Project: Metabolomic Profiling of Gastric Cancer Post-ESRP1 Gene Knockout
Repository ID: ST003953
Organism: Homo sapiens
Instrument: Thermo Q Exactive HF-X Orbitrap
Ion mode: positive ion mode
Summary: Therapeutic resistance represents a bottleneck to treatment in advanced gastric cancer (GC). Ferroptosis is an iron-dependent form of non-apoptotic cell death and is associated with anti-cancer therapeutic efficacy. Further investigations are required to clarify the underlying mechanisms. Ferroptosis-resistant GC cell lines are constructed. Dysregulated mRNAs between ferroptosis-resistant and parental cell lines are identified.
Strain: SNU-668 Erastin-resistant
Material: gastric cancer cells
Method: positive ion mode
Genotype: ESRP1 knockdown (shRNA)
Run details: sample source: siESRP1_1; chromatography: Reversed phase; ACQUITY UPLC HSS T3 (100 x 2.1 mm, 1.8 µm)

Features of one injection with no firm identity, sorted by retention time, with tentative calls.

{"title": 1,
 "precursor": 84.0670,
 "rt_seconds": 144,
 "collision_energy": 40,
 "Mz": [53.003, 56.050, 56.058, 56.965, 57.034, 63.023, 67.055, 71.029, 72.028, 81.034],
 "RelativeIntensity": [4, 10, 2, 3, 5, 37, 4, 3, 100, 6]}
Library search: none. No formula scored well. The spectrum may be mixed.

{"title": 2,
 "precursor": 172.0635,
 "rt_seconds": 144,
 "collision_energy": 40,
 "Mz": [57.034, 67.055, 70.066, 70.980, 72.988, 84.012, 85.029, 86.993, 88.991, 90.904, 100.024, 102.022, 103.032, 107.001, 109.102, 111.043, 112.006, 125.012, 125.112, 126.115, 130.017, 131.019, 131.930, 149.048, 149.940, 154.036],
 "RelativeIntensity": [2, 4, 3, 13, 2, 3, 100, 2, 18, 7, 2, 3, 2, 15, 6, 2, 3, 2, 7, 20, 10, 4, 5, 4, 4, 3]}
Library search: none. No formula scored well. Precursor loses C3H6 to 130.017. By mass alone: 109.102 C8H13+.

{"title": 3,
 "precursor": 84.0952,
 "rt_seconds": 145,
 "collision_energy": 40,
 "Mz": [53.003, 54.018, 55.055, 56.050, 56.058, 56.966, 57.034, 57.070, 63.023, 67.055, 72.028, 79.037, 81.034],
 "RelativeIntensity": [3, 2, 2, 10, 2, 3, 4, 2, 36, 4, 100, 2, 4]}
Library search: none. No formula scored well. The spectrum may be mixed.

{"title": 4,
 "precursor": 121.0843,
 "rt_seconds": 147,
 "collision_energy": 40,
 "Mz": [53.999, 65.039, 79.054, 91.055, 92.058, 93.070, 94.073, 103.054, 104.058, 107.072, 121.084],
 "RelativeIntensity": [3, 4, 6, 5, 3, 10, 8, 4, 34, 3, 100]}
The ion is C8H10N+. The selected precursor is its M+1 isotope peak. The spectrum may be mixed.

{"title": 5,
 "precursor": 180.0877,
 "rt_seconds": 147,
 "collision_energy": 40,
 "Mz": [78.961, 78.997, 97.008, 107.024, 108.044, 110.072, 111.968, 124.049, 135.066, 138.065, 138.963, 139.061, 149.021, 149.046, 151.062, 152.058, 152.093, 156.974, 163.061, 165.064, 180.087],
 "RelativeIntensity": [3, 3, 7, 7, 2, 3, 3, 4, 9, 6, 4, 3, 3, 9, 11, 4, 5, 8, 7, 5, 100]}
Tentative composition C7H10N5O+. Confidence 0.60.
Structure candidates for C7H9N5O [M+H]+, most likely first: 2-amino-6-methyl-7,8-dihydro-3H-pteridin-4-one, CC1=Nc2c(nc(N)[nH]c2=O)NC1 0.04; 2-amino-8-methyl-3,7-dihydropteridin-4-one, CN1CC=Nc2c1nc(N)[nH]c2=O 0.03; 2-amino-6-methyl-3,5-dihydropyrimido[4,5-d]pyrimidin-4-one, CN1C=Nc2nc(N)[nH]c(=O)c2C1 0.03; not listed 0.90
Fragment ions: 107.024 = C5H3N2O+ (loss of C2H7N3); 110.072 = C5H8N3+ (loss of C2H2N2O); 135.066 = C6H7N4+ (loss of CH3NO); 139.061 = C5H7N4O+ (loss of C2H3N); 149.046 = C6H5N4O+ (loss of CH5N); 151.062 = C6H7N4O+ (loss of CH3N); 152.093 = C6H10N5+ (loss of CO); 163.061 = C7H7N4O+ (loss of NH3); 180.087 = C7H10N5O+ (precursor)

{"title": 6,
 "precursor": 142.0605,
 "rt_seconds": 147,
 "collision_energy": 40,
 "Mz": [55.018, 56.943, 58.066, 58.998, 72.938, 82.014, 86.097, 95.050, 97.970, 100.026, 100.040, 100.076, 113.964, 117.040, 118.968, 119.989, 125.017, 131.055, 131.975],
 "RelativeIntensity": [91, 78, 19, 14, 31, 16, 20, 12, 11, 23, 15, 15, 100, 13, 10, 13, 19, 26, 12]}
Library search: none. No formula scored well. By mass alone: 100.040 C4H6NO2+, 58.066 C3H8N+, 55.018 C3H3O+. The spectrum may be mixed.

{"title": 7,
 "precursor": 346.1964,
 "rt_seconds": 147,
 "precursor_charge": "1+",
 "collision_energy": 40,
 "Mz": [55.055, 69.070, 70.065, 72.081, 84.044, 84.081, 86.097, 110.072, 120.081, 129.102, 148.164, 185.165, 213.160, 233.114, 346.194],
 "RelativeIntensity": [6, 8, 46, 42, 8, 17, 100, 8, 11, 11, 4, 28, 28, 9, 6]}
C15H28N3O6+; most likely C15H27N3O6 as [M+H]+. No structure assigned. This scan alone may not settle the call. Confidence 0.93.
Fragment ions: 55.055 = C4H7+; 69.070 = C5H9+; 70.065 = C4H8N+; 72.081 = C4H10N+; 84.044 = C4H6NO+; 84.081 = C5H10N+; 86.097 = C5H12N+; 110.072 = C5H8N3+; 120.081 = C8H10N+; 129.102 = C6H13N2O+; 185.165 = C10H21N2O+ (loss of C5H7NO5); 213.160 = C11H21N2O2+ (loss of C4H7NO4); 233.114 = C9H17N2O5+ (loss of C6H11NO); 346.194 = C15H28N3O6+ (precursor)

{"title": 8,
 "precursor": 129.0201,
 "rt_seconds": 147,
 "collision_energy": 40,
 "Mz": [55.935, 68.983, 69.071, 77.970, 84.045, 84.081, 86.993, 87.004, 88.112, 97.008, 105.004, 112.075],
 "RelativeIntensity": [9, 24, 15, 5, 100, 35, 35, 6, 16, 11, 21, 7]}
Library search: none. No formula scored well. The spectrum may be mixed.

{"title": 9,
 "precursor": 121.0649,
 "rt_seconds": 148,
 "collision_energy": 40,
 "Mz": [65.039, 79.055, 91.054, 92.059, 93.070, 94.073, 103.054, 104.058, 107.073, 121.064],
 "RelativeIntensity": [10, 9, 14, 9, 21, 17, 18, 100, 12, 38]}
The ion is C8H9O+. The spectrum may be mixed.

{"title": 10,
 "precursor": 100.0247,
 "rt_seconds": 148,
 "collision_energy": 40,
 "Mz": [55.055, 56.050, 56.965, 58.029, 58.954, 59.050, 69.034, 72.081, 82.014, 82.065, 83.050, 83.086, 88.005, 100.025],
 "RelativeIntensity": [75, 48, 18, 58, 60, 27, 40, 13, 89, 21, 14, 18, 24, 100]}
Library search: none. No formula scored well. Precursor loses H2O to 82.014.

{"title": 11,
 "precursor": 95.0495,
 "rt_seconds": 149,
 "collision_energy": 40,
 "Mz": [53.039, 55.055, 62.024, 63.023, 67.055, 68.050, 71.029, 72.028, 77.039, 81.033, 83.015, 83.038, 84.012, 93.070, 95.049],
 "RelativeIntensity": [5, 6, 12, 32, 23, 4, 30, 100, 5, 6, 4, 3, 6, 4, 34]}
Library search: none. No formula scored well. Precursor loses CH4O to 63.023. By mass alone: 81.033 C5H5O+, 77.039 C6H5+, 67.055 C5H7+, 63.023 C5H3+, 53.039 C4H5+. The spectrum may be mixed.

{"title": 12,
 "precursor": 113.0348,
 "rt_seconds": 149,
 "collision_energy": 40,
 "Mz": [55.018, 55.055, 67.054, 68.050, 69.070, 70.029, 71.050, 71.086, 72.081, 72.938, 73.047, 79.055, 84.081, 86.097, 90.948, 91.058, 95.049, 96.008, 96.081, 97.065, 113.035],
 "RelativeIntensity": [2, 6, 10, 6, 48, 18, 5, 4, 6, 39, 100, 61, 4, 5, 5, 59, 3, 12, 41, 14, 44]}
Tentative composition C4H5N2O2+. Much of the strong signal is not assigned to this ion.

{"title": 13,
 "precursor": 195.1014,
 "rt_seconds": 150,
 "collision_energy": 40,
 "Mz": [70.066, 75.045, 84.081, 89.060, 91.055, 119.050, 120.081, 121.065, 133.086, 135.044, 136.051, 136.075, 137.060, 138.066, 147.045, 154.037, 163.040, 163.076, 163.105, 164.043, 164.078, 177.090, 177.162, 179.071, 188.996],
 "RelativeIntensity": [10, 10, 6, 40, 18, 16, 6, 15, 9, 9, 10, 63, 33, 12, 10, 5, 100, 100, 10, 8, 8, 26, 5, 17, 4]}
C11H15O3+; most likely C11H14O3 as [M+H]+. No structure assigned. Confidence 0.82.
Fragment ions: 75.045 = C3H7O2+ (loss of C8H8O); 91.055 = C7H7+ (loss of C4H8O3); 119.050 = C8H7O+ (loss of C3H8O2); 121.065 = C8H9O+ (loss of C3H6O2); 135.044 = C8H7O2+ (loss of C3H8O); 137.060 = C8H9O2+ (loss of C3H6O); 163.076 = C10H11O2+ (loss of CH4O); 179.071 = C10H11O3+ (loss of CH4)

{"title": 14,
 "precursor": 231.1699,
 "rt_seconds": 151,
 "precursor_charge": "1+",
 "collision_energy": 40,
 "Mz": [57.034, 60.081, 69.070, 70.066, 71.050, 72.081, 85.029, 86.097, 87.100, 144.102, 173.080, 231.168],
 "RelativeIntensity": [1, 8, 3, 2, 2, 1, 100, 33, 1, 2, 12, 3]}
C11H23N2O3+; most likely C11H22N2O3 as [M+H]+. No structure assigned. Confidence 0.93.
Structure candidates for C11H22N2O3 [M+H]+, most likely first: H-Ile-Val-OH, CCC(C)C(N)C(=O)NC(C(=O)O)C(C)C 0.11; Leucylvaline, CC(C)CC(N)C(=O)NC(C(=O)O)C(C)C 0.05; not listed 0.84
Fragment ions: 60.081 = C3H10N+ (loss of C8H13NO3); 85.029 = C4H5O2+ (loss of C7H18N2O); 86.097 = C5H12N+ (loss of C6H11NO3)

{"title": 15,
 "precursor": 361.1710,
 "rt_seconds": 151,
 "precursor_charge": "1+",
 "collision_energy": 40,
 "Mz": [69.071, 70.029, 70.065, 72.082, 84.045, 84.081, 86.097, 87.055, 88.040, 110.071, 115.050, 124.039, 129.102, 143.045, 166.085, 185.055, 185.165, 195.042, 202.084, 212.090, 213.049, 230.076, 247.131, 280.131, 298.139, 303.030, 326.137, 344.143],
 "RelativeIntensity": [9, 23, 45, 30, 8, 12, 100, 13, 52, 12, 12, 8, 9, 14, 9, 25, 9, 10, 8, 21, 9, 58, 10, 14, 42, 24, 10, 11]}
[M+H]+ of C14H24N4O7; a weak lead is Asp-Asn-Ile, CCC(C)C(NC(=O)C(CC(N)=O)NC(=O)C(N)CC(=O)O)C(=O)O or something close to it. Confidence 0.51.
Structure candidates for C14H24N4O7 [M+H]+, most likely first: Asp-Asn-Ile, CCC(C)C(NC(=O)C(CC(N)=O)NC(=O)C(N)CC(=O)O)C(=O)O 0.11; not listed 0.89
Fragment ions: 69.071 = C5H9+; 70.029 = C3H4NO+; 70.065 = C4H8N+; 72.082 = C4H10N+; 84.045 = C4H6NO+; 84.081 = C5H10N+; 86.097 = C5H12N+; 87.055 = C3H7N2O+; 88.040 = C3H6NO2+; 110.071 = C5H8N3+; 115.050 = C4H7N2O2+; 124.039 = C6H6NO2+; 129.102 = C6H13N2O+; 143.045 = C5H7N2O3+; 185.055 = C7H9N2O4+ (loss of C7H16N2O3); 185.165 = C10H21N2O+ (loss of C4H4N2O6); 247.131 = C13H17N3O2+•; 298.139 = C13H20N3O5+ (loss of CH5NO2)

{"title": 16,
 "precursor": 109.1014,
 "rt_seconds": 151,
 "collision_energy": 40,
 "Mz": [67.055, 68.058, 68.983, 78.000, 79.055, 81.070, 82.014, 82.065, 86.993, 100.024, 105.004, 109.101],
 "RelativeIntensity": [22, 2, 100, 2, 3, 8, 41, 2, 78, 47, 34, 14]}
The ion is C8H13+. May be an in-source fragment. Much of the strong signal is not assigned to this ion.

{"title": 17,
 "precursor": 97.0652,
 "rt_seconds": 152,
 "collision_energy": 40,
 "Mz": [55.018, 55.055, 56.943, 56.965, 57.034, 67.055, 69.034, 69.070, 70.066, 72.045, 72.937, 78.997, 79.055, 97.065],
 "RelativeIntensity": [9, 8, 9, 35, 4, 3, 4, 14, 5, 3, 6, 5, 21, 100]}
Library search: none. No formula scored well. Precursor loses H2O to 79.055, CO to 69.070, C2H2O to 55.055, C3H6 to 55.018. By mass alone: 79.055 C6H7+, 69.070 C5H9+, 69.034 C4H5O+, 67.055 C5H7+, 57.034 C3H5O+, 55.055 C4H7+, 55.018 C3H3O+.

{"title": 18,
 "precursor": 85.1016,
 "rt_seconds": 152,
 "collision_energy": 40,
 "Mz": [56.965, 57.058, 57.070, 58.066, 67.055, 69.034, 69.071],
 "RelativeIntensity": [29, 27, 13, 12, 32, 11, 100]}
Tentative composition C6H13+. Confidence 0.80. The spectrum may be mixed.
Fragment ions: 57.070 = C4H9+ (loss of C2H4); 69.071 = C5H9+ (loss of CH4)

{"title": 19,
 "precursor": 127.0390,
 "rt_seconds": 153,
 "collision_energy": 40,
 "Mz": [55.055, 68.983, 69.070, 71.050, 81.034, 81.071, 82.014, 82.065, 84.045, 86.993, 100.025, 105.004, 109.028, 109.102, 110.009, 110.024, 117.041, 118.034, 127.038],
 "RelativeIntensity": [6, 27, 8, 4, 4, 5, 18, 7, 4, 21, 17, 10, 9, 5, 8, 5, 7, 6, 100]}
Probably not a sample metabolite as such: magnesium adduct ion, MgC8H7+. Confidence 0.51. The spectrum may be mixed.
